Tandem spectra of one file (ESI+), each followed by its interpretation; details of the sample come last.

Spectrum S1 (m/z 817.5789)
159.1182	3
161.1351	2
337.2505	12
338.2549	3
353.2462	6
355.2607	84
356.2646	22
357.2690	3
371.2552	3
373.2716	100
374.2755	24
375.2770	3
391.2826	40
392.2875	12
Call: Ion formula C48H81O10+; adduct and structure open. A better scan would help confirm this. tR 5.2 min.

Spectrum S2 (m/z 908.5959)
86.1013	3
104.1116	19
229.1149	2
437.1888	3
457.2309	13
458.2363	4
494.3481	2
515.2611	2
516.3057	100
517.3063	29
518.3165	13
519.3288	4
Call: Ion formula probably C50H87NO11P+. A better scan would help confirm this. Estimated probability 0.69. tR 6.2 min.
Fragment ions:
519.3288 C23H52O10P+
518.3165 C30H47O5P+•

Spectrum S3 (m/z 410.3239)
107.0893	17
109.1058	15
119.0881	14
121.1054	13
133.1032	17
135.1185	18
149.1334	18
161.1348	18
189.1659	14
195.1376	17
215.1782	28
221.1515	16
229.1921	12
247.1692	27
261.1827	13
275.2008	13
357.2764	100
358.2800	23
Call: Ion formula C24H44NO4+; adduct and structure open. Much of the strong signal is not assigned to this ion. tR 6.2 min.

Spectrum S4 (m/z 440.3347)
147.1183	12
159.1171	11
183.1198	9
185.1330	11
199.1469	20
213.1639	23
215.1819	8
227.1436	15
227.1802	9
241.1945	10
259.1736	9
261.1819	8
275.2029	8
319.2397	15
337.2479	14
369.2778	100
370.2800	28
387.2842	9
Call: Ion formula C25H46NO5+; adduct and structure open. Class: Steroids and steroid derivatives. A better scan would help confirm this. Estimated probability 0.95. tR 6.1 min.
Chance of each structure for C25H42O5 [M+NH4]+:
COC(=O)CCC(C)C1CC(O)C2C3C(O)CC4CC(O)CCC4(C)C3CCC12C (0.14)
CC(CC(C)C1CCC2C3C(O)CC4CC(O)CCC4(C)C3CC(O)C12C)C(=O)O (0.10)
COC1CCC2(C)C(C1)CC(O)C1C2CC(O)C2(C)C(C(C)CCC(=O)O)CCC12 (0.08)
7-Methyl-cholic acid, CC(CCC(=O)O)C1CCC2C3C(CC(O)C12C)C1(C)CCC(O)CC1CC3(C)O (0.08)
Cholic Acid, Methyl Ester, COC(=O)CCC(C)C1CCC2C3C(O)CC4CC(O)CCC4(C)C3CC(O)C12C (0.07)
not listed (0.53)
Fragment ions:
369.2778 C25H37O2+ loss of H9NO3
241.1945 C18H25+
227.1802 C17H23+
227.1436 C16H19O+
213.1639 C16H21+
185.1330 C14H17+
159.1171 C12H15+

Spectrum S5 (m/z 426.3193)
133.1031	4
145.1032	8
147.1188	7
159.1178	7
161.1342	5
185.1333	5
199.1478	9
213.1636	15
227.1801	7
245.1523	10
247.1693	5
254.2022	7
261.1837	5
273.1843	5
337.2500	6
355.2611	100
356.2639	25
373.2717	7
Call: Ion formula C24H44NO5+; adduct and structure open. A better scan would help confirm this. tR 5.4 min.

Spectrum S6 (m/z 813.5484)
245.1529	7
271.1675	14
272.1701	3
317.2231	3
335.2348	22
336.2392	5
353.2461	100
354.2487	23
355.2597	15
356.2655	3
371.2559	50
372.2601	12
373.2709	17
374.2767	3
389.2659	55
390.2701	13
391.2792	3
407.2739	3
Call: Ion formula probably C48H77O10+. This ion alone may not settle the call. tR 5.1 min.

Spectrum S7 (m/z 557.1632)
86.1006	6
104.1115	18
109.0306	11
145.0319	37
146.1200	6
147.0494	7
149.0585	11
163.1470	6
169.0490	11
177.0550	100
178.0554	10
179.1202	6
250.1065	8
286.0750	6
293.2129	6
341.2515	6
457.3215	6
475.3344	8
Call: C28H29O12+; most likely C28H30O13 as [M+H-H2O]+. No structure assigned. A better scan would help confirm this. Estimated probability 0.73. tR 5.3 min.
Fragment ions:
177.0550 C10H9O3+
169.0490 C8H9O4+

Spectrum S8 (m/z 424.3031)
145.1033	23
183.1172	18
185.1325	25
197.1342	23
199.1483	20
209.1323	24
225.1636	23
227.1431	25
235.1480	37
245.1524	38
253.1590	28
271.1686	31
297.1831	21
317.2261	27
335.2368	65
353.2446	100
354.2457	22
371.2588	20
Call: Ion formula C24H42NO5+; adduct and structure open. tR 5.1 min.

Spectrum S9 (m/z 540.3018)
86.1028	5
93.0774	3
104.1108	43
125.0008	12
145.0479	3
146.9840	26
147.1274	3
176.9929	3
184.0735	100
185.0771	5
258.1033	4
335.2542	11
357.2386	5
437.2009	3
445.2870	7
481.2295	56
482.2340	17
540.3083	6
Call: Ion formula probably C26H48NNaO7P+. A better scan would help confirm this. Estimated probability 0.71. tR 6.1 min.
Fragment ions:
540.3083 precursor
445.2870 C25H43NaO3P+ loss of CH5NO4
146.9840 C4H4O4P+

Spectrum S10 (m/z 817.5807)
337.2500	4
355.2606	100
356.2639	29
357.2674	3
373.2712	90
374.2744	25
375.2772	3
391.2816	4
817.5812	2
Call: Ion formula C48H81O10+; adduct and structure open. A better scan would help confirm this. tR 5.4 min.

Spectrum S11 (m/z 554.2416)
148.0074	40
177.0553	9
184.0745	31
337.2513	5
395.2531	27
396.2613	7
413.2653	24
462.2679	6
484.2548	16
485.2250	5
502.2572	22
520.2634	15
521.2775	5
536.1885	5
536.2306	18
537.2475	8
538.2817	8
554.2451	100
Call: No confident formula. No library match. tR 4.7 min.

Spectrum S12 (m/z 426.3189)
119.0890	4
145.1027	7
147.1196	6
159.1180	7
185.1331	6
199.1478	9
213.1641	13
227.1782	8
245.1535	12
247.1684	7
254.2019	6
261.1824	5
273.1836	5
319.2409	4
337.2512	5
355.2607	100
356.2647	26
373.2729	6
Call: Ion formula C24H44NO5+; adduct and structure open. A better scan would help confirm this. tR 5.4 min.

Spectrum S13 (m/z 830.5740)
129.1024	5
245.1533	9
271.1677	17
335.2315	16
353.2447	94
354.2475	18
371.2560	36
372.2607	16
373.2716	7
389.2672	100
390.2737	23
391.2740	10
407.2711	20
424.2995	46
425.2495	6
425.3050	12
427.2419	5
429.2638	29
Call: Ion formula C48H80NO10+; adduct and structure open. This ion alone may not settle the call. tR 5.1 min.

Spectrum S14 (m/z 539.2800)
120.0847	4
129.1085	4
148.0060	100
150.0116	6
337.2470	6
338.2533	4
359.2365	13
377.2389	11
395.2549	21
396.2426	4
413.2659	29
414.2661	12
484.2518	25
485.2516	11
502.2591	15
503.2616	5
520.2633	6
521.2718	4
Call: [M+Na]+ of C26H45NO7S; probably Taurocholic acid, CC(CCC(=O)NCCS(=O)(=O)O)C1CCC2C3C(O)CC4CC(O)CCC4(C)C3CC(O)C12C or a near isomer. Class: Steroids and steroid derivatives. The selected precursor is its M+1 isotope peak. Estimated probability 0.81. tR 4.7 min.

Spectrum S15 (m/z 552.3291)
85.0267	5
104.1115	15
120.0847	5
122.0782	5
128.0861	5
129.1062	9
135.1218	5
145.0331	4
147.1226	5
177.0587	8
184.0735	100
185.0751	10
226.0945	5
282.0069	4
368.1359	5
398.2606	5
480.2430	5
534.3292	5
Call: A weak lead: LPC 18:2;O2, C26H50NO9P, [M+H]+. A better scan would help confirm this. Estimated probability 0.67. tR 5.0 min.
Fragment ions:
184.0735 C5H15NO4P+

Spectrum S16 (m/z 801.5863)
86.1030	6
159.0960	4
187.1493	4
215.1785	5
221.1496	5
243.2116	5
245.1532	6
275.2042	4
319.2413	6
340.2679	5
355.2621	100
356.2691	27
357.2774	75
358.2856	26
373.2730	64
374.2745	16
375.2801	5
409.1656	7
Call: Ion formula probably C48H81O9+. A better scan would help confirm this. Estimated probability 0.80. tR 5.6 min.
Chance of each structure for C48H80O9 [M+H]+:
CC(CCC(=O)O)C1CCC(C)C2C(O)CC3CC(OC(=O)CCC(C)C4CCC5C6C(O)CC7CC(O)CCC7(C)C6CC(O)C45C)CCC3(C)C2CC(O)C1 (0.13)
not listed (0.87)
Fragment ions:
409.1656 C24H25O6+
373.2730 C24H37O3+
358.2856 C24H38O2+•
357.2774 C24H37O2+
355.2621 C24H35O2+
319.2413 C24H31+
245.1532 C16H21O2+
243.2116 C18H27+
187.1493 C14H19+

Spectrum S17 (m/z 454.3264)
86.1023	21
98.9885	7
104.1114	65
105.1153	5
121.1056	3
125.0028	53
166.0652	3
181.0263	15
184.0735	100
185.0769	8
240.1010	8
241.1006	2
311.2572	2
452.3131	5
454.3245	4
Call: Probably LPC O-14:0, C22H48NO6P, as [M+H]+. Estimated probability 0.77. tR 6.2 min.
Fragment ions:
454.3245 precursor
184.0735 C5H15NO4P+
181.0263 C5H10O5P+

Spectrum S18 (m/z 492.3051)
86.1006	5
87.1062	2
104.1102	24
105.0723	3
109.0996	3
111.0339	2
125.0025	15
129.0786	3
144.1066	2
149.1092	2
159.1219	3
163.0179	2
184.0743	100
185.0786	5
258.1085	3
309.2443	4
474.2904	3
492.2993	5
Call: C24H47NO7P+; most likely C24H46NO7P as [M+H]+. No structure assigned. A better scan would help confirm this. Estimated probability 0.81. tR 5.9 min.
Fragment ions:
309.2443 C19H33O3+
184.0743 C5H15NO4P+

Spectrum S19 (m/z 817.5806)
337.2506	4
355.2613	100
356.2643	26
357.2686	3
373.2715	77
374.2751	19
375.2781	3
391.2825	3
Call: Ion formula C48H81O10+; adduct and structure open. A better scan would help confirm this. tR 5.4 min.

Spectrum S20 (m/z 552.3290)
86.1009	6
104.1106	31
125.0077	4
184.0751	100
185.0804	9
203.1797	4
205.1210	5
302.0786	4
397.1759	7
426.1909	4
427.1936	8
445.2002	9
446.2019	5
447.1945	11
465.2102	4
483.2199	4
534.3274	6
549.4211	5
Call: A weak lead: LPC 18:2;O2, C26H50NO9P, [M+H]+. A better scan would help confirm this. Estimated probability 0.69. tR 5.0 min.
Fragment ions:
426.1909 C17H33NO9P+
302.0786 C12H17NO6P+
203.1797 C15H23+
184.0751 C12H10NO+
125.0077 C2H5O6+

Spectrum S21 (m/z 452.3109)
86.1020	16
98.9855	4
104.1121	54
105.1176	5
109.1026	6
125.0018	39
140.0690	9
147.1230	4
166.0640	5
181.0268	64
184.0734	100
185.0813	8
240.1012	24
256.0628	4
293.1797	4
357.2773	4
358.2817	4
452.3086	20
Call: C22H47NO6P+; most likely C22H46NO6P as [M+H]+. No structure assigned. Class: Glycerophospholipids. A better scan would help confirm this. Estimated probability 0.91. tR 6.2 min.
Fragment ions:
184.0734 C5H15NO4P+
181.0268 C5H10O5P+
166.0640 C5H13NO3P+

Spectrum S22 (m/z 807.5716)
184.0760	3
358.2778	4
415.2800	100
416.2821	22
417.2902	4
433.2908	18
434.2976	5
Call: Ion formula C48H80NaO8+; adduct and structure open. A better scan would help confirm this. tR 6.2 min.

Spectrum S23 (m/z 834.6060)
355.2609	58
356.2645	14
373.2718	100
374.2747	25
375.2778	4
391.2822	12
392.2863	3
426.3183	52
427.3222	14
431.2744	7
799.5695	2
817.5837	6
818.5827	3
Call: Ion formula C48H84NO10+; adduct and structure open. tR 5.4 min.

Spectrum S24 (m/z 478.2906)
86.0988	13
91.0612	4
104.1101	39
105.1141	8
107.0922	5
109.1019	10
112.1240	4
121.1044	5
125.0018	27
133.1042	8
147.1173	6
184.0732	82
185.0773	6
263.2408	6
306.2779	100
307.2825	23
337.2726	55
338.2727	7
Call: Ion formula C23H45NO7P+; adduct and structure open. tR 6.3 min.

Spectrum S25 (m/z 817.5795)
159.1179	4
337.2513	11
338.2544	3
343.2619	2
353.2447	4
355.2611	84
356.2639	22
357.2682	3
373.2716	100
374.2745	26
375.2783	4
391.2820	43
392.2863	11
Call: Ion formula C48H81O10+; adduct and structure open. A better scan would help confirm this. tR 5.1 min.

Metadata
Species: Mus musculus
Mass spectrometer: maXis 4G
This injection: extract: methanol-water (7:3); treatment: PLT bile acid gavage; material: stomach
Title: Bile acids gavage experiment
